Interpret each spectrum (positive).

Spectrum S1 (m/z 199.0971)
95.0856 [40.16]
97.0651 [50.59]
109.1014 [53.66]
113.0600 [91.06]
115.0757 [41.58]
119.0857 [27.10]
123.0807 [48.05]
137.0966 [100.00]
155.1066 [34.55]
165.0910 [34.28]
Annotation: Mass differences fit CO2 to 155.1066. Fragments with one fitting formula: 155.1066 C9H15O2+, 137.0966 C9H13O+, 119.0857 C9H11+, 115.0757 C6H11O2+, 113.0600 C6H9O2+, 109.1014 C8H13+, 97.0651 C6H9O+, 95.0856 C7H11+. tR 172 s.

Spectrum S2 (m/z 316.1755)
97.0650 [38.84] (C6H9O+)
99.0442 [22.86] (C5H7O2+)
109.0652 [53.61] (C7H9O+)
111.0443 [41.16] (C6H7O2+)
111.0807 [27.12] (C7H11O+)
113.0599 [31.25] (C6H9O2+)
123.0808 [28.22]
149.0602 [100.00] (C9H9O2+)
155.0705 [43.19] (C8H11O3+)
169.0862 [49.58] (C9H13O3+)
Annotation: Likely formula C15H22O6 ([M+NH4]+, ion C15H26NO6+). (p = 0.88). tR 178 s.

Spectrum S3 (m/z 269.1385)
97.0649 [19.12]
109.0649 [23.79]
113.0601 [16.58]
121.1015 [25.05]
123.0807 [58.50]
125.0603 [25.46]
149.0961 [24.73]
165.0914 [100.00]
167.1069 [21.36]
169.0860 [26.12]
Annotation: Fragments with one fitting formula: 149.0961 C10H13O+, 125.0603 C7H9O2+, 121.1015 C9H13+, 113.0601 C6H9O2+, 109.0649 C7H9O+, 97.0649 C6H9O+. tR 174 s.

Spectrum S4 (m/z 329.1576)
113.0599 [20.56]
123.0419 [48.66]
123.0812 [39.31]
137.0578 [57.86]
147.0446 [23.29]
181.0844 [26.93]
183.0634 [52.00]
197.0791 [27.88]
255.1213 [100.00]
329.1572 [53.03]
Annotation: Fragments with one fitting formula: 113.0599 C6H9O2+. tR 180 s.

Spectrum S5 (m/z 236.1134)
57.0340 [11.90] (C3H5O+)
97.0649 [15.86] (C6H9O+)
99.0444 [7.23] (C5H7O2+)
117.0552 [7.29] (C5H9O3+)
123.0809 [7.20]
137.0968 [14.87]
155.1069 [10.73]
159.0656 [100.00] (C7H11O4+ loss of C2H7NO2)
177.0914 [9.42]
179.1069 [8.62]
Annotation: Likely triacetin, CC(=O)OCC(COC(C)=O)OC(C)=O (C9H14O6, [M+NH4]+). (p = 0.85). tR 173 s.
Candidates for C9H14O6 [M+NH4]+, with the chance of each: triacetin, CC(=O)OCC(COC(C)=O)OC(C)=O: 0.85; 1,1-diacetyloxypropan-2-yl acetate, CC(=O)OC(C)C(OC(C)=O)OC(C)=O: 0.05; none of these: 0.10

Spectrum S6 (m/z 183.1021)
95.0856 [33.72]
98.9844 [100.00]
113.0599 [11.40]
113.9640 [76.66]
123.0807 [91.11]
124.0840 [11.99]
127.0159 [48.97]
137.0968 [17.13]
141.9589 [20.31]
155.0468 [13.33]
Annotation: Likely formula C10H14O3 ([M+H]+, ion C10H15O3+). Much of the strong signal is not assigned to this ion. tR 185 s.

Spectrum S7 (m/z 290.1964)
95.0856 [53.32] (C7H11+)
97.0649 [84.28] (C6H9O+)
99.0443 [56.45] (C5H7O2+)
101.0599 [60.25] (C5H9O2+)
109.0650 [24.05] (C7H9O+)
113.0603 [23.93] (C6H9O2+)
123.0809 [40.99]
127.0758 [34.94] (C7H11O2+)
167.1070 [22.16]
169.0862 [100.00]
Annotation: Likely formula C14H24O5 ([M+NH4]+, ion C14H28NO5+). (p = 0.89). tR 189 s.

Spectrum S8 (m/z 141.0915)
56.9428 [18.02]
72.9375 [30.25]
83.0494 [14.83] (C5H7O+ loss of C3H6O)
85.0286 [25.42] (C4H5O2+ loss of C4H8)
95.0858 [56.10] (C7H11+ loss of CH2O2)
97.0648 [13.92] (C6H9O+ loss of C2H4O)
99.0806 [27.20] (C6H11O+ loss of C2H2O)
113.9640 [100.00]
123.0806 [35.40]
141.0915 [23.74] (C8H13O2+ precursor)
Annotation: Likely formula C8H12O2 ([M+H]+, ion C8H13O2+). (p = 0.76). tR 190 s.
Candidates for C8H12O2 [M+H]+, with the chance of each: oct-3-ene-2,7-dione, CC(=O)C=CCCC(C)=O: 0.07; 2-ethylidene-5-oxohexanal, CC=C(C=O)CCC(C)=O: 0.05; 3-methylideneheptane-2,6-dione, C=C(CCC(C)=O)C(C)=O: 0.04; none of these: 0.84

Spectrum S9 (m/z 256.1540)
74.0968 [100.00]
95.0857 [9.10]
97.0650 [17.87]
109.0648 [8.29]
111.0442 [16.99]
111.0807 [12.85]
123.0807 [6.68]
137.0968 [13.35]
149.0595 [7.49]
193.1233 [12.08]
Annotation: Ranked ion formulas (unconfirmed): C13H22NO4+ 0.61. If C13H22NO4+: fragment formulas: 193.1233 C12H17O2+, 137.0968 C9H13O+, 111.0807 C7H11O+, 111.0442 C6H7O2+, 109.0648 C7H9O+, 97.0650 C6H9O+, 95.0857 C7H11+. tR 193 s.

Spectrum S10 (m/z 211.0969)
95.0494 [2.10]
105.0338 [53.66] (C7H5O+ benzoyl)
106.0371 [6.00]
149.0601 [100.00] (C9H9O2+ from *CCOC(=O)c1ccccc1)
150.0635 [16.93]
Annotation: Likely 2-(2-Hydroxyethoxy)ethyl benzoate, O=C(OCCOCCO)c1ccccc1 (C11H14O4, [M+H]+). (p = 0.76). tR 194 s.
Candidates for C11H14O4 [M+H]+, with the chance of each: 2-(2-Hydroxyethoxy)ethyl benzoate, O=C(OCCOCCO)c1ccccc1: 0.76; none of these: 0.24

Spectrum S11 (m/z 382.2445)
59.0497 [17.37] (C3H7O+)
95.0859 [41.06] (C7H11+)
97.0650 [100.00] (C6H9O+)
99.0442 [26.25] (C5H7O2+)
101.0599 [48.73] (C5H9O2+)
113.0600 [19.64] (C6H9O2+)
115.0757 [20.50] (C6H11O2+)
123.0808 [71.92]
131.0710 [45.75] (C6H11O3+)
141.0915 [17.44] (C8H13O2+)
Annotation: Likely formula C17H32O8 ([M+NH4]+, ion C17H36NO8+). (p = 0.78). tR 194 s.

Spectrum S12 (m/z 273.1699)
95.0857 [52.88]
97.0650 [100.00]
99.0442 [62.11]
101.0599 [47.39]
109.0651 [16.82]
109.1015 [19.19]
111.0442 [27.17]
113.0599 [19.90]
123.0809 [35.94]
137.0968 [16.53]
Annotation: Fragments with one fitting formula: 137.0968 C9H13O+, 113.0599 C6H9O2+, 111.0442 C6H7O2+, 109.1015 C8H13+, 109.0651 C7H9O+, 101.0599 C5H9O2+, 99.0442 C5H7O2+, 97.0650 C6H9O+, 95.0857 C7H11+. tR 190 s.

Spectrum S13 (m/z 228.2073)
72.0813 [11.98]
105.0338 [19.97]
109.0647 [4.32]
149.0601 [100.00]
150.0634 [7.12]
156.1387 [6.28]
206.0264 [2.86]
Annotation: Ion formula probably C12H26N3O+. A better scan would help confirm this. Much of the strong signal is not assigned to this ion. tR 193 s.

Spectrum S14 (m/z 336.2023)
95.0857 [18.10] (C7H11+)
97.0650 [100.00] (C6H9O+)
99.0442 [41.24] (C5H7O2+)
101.0599 [83.54] (C5H9O2+)
109.0651 [32.18] (C7H9O+)
115.0757 [99.02] (C6H11O2+)
123.0807 [90.09]
125.0601 [31.57] (C7H9O2+)
145.0500 [17.24] (C6H9O4+)
169.0864 [23.17] (C9H13O3+)
Annotation: Likely formula C15H26O7 ([M+NH4]+, ion C15H30NO7+). (p = 0.89). tR 172 s.

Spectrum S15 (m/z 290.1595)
59.0497 [48.93] (C3H7O+)
95.0855 [33.84] (C7H11+)
97.0650 [100.00] (C6H9O+)
99.0443 [64.99] (C5H7O2+)
101.0599 [60.16] (C5H9O2+)
109.0649 [52.20] (C7H9O+)
115.0757 [61.77] (C6H11O2+)
123.0809 [53.61]
131.0705 [45.56] (C6H11O3+)
169.0861 [51.81] (C9H13O3+)
Annotation: Likely formula C13H20O6 ([M+NH4]+, ion C13H24NO6+). (p = 0.84). tR 172 s.

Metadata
Organism: Homo sapiens
Acquired on: Q Exactive
Preparation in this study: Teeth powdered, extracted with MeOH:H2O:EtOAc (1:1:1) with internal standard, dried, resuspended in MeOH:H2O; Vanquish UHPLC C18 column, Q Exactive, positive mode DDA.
Treatment: peroxymonosulfate bleaching
Material: tooth crown (enamel and dentin)
Method: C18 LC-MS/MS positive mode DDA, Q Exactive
Study: phase 3 300 human teeth samples
Repository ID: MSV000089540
